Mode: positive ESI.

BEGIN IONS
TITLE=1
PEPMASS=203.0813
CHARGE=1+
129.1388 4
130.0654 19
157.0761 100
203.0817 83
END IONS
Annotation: Likely formula C11H10N2O2 ([M+H]+, ion C11H11N2O2+). Elutes at 120 s.
Peak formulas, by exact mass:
  130.0654 C9H8N+ loss of C2H3NO2
  157.0761 C10H9N2+ loss of CH2O2
  203.0817 C11H11N2O2+ (precursor)

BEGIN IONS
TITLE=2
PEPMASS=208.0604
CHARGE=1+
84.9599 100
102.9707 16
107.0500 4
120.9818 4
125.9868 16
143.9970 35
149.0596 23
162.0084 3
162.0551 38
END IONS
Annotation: Likely calcium adduct ion: CaC4H14N3O4+. Elutes at 122 s.

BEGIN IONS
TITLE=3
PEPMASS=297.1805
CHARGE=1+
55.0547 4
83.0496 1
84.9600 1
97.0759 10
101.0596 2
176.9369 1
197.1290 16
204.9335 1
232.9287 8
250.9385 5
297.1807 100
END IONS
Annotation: Tentative composition C15H25N2O4+. Elutes at 124 s.
Peak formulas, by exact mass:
  55.0547 C4H7+
  83.0496 C5H7O+
  97.0759 C5H9N2+
  101.0596 C5H9O2+
  197.1290 C10H17N2O2+
  297.1807 C15H25N2O4+ (precursor)

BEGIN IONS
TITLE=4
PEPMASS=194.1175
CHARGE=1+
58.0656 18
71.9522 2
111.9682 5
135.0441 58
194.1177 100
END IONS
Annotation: Tentatively (4-carboxyphenyl)methyl-trimethylazanium, C[N+](C)(C)Cc1ccc(C(=O)O)cc1 or a related isomer (C11H16NO2, [M]+). Elutes at 126 s.
Possible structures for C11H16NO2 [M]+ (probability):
  48% (4-carboxyphenyl)methyl-trimethylazanium, C[N+](C)(C)Cc1ccc(C(=O)O)cc1
  6% (3-carboxyphenyl)methyl-trimethylazanium, C[N+](C)(C)Cc1cccc(C(=O)O)c1
  46% none of these
Peak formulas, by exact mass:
  58.0656 C3H8N+
  135.0441 C8H7O2+ loss of C3H9N
  194.1177 C11H16NO2+ (precursor)

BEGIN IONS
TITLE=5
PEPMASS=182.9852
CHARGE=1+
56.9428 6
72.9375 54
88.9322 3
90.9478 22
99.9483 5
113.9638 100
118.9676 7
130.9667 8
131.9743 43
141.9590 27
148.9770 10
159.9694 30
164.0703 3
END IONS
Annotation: Reads as inorganic or metal-containing ion. Elutes at 127 s.

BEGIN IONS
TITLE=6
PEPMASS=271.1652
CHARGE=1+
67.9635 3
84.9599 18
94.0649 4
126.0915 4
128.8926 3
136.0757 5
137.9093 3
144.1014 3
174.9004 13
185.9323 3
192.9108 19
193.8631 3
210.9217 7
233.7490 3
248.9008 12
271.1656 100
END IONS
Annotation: Tentative composition C13H23N2O4+. This ion alone may not settle the call. Elutes at 127 s.

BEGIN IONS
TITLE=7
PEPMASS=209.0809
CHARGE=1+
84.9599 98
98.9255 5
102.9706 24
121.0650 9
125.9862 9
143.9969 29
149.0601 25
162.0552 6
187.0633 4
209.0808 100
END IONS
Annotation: Tentative composition C11H13O4+. This scan alone may not settle the call. Much of the strong signal is not assigned to this ion. Elutes at 128 s.

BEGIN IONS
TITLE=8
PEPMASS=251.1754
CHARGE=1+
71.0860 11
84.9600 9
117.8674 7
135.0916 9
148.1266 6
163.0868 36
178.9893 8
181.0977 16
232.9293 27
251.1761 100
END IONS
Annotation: Likely formula C14H22N2O2 ([M+H]+, ion C14H23N2O2+). Likely class: Benzene and substituted derivatives. Elutes at 128 s.
Peak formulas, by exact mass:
  71.0860 C5H11+
  135.0916 C8H11N2+
  163.0868 C9H11N2O+ loss of C5H12O
  181.0977 C9H13N2O2+ loss of C5H10
  251.1761 C14H23N2O2+ (precursor)

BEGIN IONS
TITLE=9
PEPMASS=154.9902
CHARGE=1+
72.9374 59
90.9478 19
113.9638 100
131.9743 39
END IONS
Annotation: Reads as inorganic or metal-containing ion. Elutes at 130 s.

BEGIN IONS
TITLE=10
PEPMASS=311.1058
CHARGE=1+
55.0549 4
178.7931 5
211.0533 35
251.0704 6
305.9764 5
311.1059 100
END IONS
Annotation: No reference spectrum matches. Tentative formulas, best first: C22H15O2+, score 0.32; C14H19N2O4S+, score 0.11. By mass alone: 55.0549 C4H7+. Elutes at 131 s.

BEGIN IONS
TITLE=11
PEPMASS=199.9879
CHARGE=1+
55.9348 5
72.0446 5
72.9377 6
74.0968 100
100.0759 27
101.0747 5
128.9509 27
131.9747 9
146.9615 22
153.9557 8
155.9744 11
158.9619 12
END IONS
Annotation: Reads as inorganic or metal-containing ion. Elutes at 134 s.

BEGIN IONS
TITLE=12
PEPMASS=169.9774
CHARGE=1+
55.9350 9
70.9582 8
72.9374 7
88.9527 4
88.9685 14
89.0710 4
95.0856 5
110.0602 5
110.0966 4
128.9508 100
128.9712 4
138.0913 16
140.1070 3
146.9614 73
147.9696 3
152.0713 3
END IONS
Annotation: Likely iron adduct ion: FeC4H6N2O2+. Elutes at 136 s.

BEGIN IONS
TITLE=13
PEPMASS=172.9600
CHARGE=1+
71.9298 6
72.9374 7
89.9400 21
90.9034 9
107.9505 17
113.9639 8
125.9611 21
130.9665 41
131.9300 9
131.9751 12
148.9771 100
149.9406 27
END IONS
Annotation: Reads as inorganic or metal-containing ion. Elutes at 137 s.

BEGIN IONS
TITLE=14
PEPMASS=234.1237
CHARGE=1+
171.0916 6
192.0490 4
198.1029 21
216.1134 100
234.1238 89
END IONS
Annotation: Tentative composition C12H16N3O2+. Elutes at 137 s.
Peak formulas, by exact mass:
  171.0916 C11H11N2+ loss of CH5NO2
  198.1029 C12H12N3+ loss of 2 H2O
  216.1134 C12H14N3O+ loss of H2O
  234.1238 C12H16N3O2+ (precursor)

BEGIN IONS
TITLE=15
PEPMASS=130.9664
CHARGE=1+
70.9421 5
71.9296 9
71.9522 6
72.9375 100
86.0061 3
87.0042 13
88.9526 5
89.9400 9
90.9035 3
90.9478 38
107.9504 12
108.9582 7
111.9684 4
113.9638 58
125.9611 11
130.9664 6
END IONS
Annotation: Reads as inorganic or metal-containing ion. Elutes at 137 s.

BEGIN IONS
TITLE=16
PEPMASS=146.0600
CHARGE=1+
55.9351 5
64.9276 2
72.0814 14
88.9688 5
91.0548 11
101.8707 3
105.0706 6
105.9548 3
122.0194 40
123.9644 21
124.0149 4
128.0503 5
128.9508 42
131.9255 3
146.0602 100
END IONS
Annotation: Tentative composition C9H8NO+. Elutes at 138 s.

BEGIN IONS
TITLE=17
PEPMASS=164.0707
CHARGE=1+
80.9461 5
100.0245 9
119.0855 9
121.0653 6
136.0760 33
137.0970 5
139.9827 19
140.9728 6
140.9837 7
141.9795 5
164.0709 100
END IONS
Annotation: Tentative composition C9H10NO2+. This scan alone may not settle the call. Elutes at 139 s.

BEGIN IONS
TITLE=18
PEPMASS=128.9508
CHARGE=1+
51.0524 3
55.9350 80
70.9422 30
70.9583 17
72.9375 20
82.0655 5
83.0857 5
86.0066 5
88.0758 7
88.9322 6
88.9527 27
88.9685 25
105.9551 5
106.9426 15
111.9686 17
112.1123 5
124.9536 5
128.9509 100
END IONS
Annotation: Reads as inorganic or metal-containing ion. Elutes at 139 s.

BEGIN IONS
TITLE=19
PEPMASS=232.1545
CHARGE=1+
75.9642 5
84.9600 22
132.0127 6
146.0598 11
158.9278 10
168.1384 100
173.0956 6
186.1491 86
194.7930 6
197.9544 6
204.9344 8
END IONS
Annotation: Tentative composition C11H22NO4+. Likely class: Carboxylic acids and derivatives. This scan alone may not settle the call. Elutes at 140 s.
Peak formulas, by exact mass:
  168.1384 C10H18NO+ loss of CH2O2 + H2O
  186.1491 C10H20NO2+ loss of CH2O2

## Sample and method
Organism: Rattus norvegicus
Mass spectrometer: Q Exactive
Preparation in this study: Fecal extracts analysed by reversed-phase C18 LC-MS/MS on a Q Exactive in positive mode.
Setting: chronic disruption of rhythms
Treatment: prebiotic diet
Material: feces
Study: ONR Primary - Rat - fecal
